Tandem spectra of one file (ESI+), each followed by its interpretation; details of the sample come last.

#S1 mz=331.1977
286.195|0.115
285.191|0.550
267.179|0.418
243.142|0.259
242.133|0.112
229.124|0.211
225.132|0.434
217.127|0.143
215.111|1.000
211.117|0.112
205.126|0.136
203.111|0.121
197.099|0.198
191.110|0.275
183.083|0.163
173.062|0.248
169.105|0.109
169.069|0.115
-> Losses from the precursor: CH2O2 to 285.191, CH2O2 + H2O to 267.179. Formula: undetermined. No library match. Retention time: 8.6 min.

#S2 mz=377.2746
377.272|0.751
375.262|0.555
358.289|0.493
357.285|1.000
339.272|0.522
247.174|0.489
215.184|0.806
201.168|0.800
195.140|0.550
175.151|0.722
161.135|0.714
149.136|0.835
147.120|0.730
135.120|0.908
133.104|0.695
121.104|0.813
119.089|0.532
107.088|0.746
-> Formula: undetermined. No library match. Retention time: 8.6 min.

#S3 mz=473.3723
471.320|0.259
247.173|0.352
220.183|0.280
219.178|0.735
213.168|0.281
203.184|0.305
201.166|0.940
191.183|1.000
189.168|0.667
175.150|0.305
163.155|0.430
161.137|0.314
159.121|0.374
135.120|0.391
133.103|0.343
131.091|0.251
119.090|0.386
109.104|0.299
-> Tentative composition C29H49N2O3+. Much of the strong signal is not assigned to this ion. Retention time: 8.8 min.

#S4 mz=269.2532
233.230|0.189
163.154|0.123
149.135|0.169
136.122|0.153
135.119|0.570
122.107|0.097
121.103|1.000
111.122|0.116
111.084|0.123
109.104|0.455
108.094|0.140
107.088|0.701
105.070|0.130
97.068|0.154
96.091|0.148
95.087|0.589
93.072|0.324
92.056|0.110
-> Formula: undetermined. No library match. Retention time: 9.1 min.

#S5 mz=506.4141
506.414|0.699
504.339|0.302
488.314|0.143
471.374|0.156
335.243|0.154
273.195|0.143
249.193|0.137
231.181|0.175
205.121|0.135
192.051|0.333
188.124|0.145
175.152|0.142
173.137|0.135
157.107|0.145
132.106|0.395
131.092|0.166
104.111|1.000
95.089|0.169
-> Losses from the precursor: H2O + NH3 to 471.374. Formula: undetermined. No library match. Retention time: 9.2 min.

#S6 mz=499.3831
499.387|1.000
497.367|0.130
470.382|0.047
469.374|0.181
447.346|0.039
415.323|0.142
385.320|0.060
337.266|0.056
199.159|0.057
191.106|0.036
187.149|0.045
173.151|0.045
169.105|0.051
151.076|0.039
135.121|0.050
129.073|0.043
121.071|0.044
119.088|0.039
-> Losses from the precursor: CH2O to 469.374. Formula: undetermined. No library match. Retention time: 9.3 min.

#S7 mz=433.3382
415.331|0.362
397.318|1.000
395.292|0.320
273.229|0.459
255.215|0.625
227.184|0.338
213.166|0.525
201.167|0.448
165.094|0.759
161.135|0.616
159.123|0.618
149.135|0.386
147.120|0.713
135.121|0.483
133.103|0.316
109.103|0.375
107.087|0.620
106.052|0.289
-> Losses from the precursor: 2 H2O to 397.318. Formula: undetermined. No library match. Retention time: 9.3 min.

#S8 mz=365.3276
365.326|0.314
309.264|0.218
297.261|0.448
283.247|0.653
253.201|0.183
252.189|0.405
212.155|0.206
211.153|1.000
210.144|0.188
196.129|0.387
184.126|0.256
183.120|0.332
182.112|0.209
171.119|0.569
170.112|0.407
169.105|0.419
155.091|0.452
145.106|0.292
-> Losses from the precursor: C4H8 to 309.264. Formula: undetermined. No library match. Retention time: 9.4 min.

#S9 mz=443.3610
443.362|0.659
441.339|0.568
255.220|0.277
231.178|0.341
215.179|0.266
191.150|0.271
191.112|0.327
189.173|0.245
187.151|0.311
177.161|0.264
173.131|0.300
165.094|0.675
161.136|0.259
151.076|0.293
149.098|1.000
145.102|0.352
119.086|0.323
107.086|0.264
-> Fragments with one fitting formula: 151.076 C9H11O2+, 145.102 C11H13+, 119.086 C9H11+, 107.086 C8H11+. Formula: undetermined. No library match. Retention time: 9.6 min.

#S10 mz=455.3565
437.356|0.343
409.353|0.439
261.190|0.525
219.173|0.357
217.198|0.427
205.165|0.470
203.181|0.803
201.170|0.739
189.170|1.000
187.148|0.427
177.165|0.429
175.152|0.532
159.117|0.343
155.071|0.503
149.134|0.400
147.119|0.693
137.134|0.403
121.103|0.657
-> Fragments with one fitting formula: 159.117 C12H15+. Formula: undetermined. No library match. Retention time: 9.6 min.

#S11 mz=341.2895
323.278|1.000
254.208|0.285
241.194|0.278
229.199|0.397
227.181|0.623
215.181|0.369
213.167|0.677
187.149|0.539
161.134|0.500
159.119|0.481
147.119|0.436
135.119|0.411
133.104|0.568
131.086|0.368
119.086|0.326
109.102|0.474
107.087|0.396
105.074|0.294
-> Losses from the precursor: H2O to 323.278. Fragments with one fitting formula: 131.086 C10H11+, 119.086 C9H11+. Formula: undetermined. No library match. Retention time: 9.8 min.

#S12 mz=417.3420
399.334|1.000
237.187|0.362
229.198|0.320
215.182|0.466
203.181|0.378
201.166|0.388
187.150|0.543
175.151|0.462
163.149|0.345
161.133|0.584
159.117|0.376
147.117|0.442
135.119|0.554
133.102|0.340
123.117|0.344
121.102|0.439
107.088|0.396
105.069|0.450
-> Fragments with one fitting formula: 163.149 C12H19+, 161.133 C12H17+, 159.117 C12H15+, 147.117 C11H15+, 133.102 C10H13+, 123.117 C9H15+, 121.102 C9H13+. Formula: undetermined. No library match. Retention time: 10.1 min.

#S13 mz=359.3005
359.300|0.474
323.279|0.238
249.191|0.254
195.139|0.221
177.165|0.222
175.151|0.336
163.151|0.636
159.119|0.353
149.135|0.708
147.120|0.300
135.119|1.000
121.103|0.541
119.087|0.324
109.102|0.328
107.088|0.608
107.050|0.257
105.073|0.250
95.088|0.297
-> Losses from the precursor: 2 H2O to 323.279. Fragments with one fitting formula: 109.102 C8H13+. Formula: undetermined. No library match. Retention time: 10.3 min.

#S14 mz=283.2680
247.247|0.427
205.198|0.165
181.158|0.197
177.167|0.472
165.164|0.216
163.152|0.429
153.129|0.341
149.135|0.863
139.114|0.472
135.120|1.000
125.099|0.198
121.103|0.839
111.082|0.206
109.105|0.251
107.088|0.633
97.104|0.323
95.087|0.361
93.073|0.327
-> Losses from the precursor: 2 H2O to 247.247. Formula: undetermined. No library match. Retention time: 10.3 min.

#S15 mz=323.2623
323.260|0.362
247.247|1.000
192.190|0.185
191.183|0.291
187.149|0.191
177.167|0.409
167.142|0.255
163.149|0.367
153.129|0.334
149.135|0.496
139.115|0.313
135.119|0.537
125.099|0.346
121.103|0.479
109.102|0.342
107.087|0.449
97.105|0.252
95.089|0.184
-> Fragments with one fitting formula: 109.102 C8H13+. Formula: undetermined. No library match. Retention time: 10.3 min.

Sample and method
Listed for the study as a whole: Homo sapiens, Rattus norvegicus
Instrument: maXis
Preparation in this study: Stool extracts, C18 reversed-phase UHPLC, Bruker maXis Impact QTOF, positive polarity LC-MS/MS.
Material: stool
Method: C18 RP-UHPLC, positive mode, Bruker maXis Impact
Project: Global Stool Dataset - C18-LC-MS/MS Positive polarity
Tags: Stool
MassIVE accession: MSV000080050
